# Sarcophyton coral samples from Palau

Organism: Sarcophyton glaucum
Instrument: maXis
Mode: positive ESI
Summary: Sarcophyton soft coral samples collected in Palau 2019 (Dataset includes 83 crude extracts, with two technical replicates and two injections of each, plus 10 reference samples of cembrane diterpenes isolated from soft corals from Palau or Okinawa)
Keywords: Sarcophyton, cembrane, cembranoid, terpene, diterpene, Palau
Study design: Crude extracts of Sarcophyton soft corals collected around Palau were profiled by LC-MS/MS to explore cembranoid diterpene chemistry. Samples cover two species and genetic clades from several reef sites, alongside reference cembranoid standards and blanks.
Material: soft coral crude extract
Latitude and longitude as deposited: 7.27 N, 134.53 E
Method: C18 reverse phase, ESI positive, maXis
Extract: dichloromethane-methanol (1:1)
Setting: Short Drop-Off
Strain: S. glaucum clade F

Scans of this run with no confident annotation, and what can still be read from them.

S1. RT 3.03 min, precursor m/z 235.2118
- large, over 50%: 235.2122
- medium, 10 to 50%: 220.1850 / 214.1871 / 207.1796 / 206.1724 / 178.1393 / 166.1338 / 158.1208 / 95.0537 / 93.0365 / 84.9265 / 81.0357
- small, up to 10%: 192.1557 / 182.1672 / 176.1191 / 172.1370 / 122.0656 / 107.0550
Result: Precursor loses C2H4 to 207.1796.

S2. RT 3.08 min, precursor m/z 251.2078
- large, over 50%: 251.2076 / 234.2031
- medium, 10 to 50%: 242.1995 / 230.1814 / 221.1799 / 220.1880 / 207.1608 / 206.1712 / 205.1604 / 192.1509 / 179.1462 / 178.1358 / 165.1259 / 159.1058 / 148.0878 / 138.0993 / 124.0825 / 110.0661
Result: Unassigned.

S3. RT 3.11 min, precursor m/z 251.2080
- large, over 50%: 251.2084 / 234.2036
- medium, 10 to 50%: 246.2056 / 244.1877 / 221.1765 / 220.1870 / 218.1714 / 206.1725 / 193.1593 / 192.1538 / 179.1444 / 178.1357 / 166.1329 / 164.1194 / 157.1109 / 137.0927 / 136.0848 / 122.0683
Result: No confident match or formula.

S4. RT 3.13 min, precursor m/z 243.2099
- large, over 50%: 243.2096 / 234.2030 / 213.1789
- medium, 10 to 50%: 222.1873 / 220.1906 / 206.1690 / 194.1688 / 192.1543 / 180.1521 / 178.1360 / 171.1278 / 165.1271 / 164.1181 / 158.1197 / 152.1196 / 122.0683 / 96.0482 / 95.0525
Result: Not annotated.

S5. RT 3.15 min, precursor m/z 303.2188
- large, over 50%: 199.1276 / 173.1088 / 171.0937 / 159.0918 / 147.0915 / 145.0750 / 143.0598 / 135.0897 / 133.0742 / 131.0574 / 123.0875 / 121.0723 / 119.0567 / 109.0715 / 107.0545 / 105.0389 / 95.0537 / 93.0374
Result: By mass alone: 159.0918 C10H11N2+, 147.0915 C9H11N2+, 143.0598 C9H7N2+. Possible markers: 159.0918 (tryptophan immonium).

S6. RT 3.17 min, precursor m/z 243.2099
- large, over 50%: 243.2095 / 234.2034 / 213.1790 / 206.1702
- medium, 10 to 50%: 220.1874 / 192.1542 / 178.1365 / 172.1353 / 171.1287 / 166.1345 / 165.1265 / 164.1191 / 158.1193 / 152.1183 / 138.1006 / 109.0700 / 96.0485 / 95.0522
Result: Unassigned.

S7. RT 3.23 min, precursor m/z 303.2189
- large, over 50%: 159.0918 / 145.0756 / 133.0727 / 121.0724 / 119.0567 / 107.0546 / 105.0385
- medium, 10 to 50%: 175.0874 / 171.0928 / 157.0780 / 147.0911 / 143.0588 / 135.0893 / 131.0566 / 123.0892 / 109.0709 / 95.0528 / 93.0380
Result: By mass alone: 159.0918 C10H11N2+, 147.0911 C9H11N2+, 145.0756 C9H9N2+. Possible markers: 159.0918 (tryptophan immonium).

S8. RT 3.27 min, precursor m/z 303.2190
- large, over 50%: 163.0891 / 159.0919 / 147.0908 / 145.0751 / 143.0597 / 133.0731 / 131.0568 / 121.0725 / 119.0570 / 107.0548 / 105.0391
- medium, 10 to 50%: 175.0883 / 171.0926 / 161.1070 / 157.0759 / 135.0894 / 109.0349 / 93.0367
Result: By mass alone: 161.1070 C10H13N2+, 159.0919 C10H11N2+, 157.0759 C10H9N2+. Possible markers: 159.0919 (tryptophan immonium).

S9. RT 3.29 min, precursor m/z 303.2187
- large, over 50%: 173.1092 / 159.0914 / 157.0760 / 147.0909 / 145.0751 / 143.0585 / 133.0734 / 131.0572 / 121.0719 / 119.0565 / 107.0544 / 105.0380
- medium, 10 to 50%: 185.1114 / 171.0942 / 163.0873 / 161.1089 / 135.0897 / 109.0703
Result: By mass alone: 159.0914 C10H11N2+, 157.0760 C10H9N2+. Possible markers: 159.0914 (tryptophan immonium).

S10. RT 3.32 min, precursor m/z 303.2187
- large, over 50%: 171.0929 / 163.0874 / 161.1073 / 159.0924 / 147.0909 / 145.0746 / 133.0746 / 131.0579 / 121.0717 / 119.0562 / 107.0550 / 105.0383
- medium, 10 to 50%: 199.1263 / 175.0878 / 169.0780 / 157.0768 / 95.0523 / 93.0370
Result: By mass alone: 161.1073 C10H13N2+.

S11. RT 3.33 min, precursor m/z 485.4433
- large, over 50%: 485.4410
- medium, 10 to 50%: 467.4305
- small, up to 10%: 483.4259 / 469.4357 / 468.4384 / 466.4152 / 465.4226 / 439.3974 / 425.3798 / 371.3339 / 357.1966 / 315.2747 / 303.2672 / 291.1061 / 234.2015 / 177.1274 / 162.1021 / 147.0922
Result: By mass alone: 162.1021 C9H12N3+, 147.0922 C9H11N2+. Ranked ion formulas (unconfirmed): C27H57N4O3+ (55% of fragment height).

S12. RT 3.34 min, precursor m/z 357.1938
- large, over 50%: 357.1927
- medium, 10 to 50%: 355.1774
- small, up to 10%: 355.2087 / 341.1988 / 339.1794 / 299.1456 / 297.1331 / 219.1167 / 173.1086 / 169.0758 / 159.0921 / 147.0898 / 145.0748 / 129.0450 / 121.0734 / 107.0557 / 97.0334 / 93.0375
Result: By mass alone: 159.0921 C10H11N2+, 129.0450 C8H5N2+.

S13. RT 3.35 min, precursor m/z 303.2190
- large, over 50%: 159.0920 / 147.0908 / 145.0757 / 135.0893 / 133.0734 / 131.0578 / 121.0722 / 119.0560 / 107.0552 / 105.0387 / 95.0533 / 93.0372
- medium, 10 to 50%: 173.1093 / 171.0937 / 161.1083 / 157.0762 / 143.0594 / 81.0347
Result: By mass alone: 159.0920 C10H11N2+, 157.0762 C10H9N2+, 145.0757 C9H9N2+. Possible markers: 159.0920 (tryptophan immonium).

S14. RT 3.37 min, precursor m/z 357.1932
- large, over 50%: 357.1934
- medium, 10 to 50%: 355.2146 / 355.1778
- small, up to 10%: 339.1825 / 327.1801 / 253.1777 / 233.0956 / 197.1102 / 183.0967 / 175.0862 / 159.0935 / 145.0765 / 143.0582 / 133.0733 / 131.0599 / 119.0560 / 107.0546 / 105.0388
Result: Precursor loses H2O to 339.1825. By mass alone: 145.0765 C9H9N2+, 131.0599 C8H7N2+.

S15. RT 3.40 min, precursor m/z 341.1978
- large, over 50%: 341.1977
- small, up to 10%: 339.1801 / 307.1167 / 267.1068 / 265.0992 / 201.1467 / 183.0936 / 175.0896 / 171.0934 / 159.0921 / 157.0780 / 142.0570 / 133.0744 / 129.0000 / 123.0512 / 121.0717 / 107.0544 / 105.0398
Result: By mass alone: 159.0921 C10H11N2+. Possible markers: 159.0921 (tryptophan immonium).

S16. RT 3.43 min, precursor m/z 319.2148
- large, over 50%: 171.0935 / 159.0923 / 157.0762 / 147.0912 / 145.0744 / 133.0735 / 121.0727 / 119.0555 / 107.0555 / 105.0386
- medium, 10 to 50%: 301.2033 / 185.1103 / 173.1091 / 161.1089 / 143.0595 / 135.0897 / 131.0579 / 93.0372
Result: Precursor loses H2O to 301.2033. By mass alone: 157.0762 C10H9N2+, 147.0912 C9H11N2+.

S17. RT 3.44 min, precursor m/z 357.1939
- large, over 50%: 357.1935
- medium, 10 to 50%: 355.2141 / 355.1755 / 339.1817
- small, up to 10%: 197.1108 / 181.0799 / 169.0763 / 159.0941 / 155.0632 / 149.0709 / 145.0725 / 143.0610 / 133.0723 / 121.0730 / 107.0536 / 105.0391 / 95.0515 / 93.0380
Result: Precursor loses H2O to 339.1817.

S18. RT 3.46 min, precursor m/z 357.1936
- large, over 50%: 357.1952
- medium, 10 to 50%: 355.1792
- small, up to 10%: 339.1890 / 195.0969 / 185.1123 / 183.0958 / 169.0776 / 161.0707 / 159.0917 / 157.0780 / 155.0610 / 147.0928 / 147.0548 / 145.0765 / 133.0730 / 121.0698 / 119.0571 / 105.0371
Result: By mass alone: 159.0917 C10H11N2+, 155.0610 C10H7N2+, 145.0765 C9H9N2+. Possible markers: 159.0917 (tryptophan immonium). Ranked ion formulas (unconfirmed): C17H30N2O4P+ (71% of fragment height).

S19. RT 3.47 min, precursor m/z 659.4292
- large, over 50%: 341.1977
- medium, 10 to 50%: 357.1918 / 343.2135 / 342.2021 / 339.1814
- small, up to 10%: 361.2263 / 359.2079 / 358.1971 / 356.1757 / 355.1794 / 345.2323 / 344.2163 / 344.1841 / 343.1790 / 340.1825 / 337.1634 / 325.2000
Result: Best ion formula, uncertain: C40H60NaO6+. This scan alone may not settle the call.

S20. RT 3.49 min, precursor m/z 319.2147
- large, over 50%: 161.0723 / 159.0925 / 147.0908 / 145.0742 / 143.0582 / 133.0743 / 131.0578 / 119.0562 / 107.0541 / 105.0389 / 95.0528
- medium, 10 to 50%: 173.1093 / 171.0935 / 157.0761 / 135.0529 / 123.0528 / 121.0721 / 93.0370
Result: By mass alone: 157.0761 C10H9N2+.

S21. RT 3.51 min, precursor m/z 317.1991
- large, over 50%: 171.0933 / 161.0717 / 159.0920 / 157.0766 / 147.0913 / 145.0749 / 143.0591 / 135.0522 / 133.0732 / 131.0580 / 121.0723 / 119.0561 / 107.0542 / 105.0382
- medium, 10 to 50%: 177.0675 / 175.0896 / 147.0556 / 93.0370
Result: By mass alone: 159.0920 C10H11N2+, 147.0913 C9H11N2+. Possible markers: 159.0920 (tryptophan immonium).

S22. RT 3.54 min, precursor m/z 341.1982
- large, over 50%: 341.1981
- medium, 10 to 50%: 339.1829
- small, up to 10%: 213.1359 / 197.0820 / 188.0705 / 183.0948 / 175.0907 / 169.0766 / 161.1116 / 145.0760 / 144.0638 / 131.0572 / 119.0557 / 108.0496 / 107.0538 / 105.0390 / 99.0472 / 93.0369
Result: By mass alone: 169.0766 C11H9N2+, 145.0760 C9H9N2+.

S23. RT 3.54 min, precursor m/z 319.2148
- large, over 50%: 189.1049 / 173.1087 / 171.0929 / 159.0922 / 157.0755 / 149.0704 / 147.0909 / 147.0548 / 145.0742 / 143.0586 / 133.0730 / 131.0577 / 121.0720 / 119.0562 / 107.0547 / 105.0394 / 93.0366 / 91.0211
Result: By mass alone: 159.0922 C10H11N2+, 157.0755 C10H9N2+. Possible markers: 159.0922 (tryptophan immonium).

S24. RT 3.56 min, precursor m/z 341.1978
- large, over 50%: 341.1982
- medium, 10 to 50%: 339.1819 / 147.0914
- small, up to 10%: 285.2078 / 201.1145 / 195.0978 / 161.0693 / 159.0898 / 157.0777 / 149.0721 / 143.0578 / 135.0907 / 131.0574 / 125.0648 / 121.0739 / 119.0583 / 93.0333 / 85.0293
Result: By mass alone: 147.0914 C9H11N2+, 93.0333 C6H5O+.

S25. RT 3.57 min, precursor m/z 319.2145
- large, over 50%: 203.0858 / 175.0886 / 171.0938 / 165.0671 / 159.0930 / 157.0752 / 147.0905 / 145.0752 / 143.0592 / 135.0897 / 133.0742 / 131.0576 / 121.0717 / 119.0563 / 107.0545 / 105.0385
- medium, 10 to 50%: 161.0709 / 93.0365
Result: No annotation.
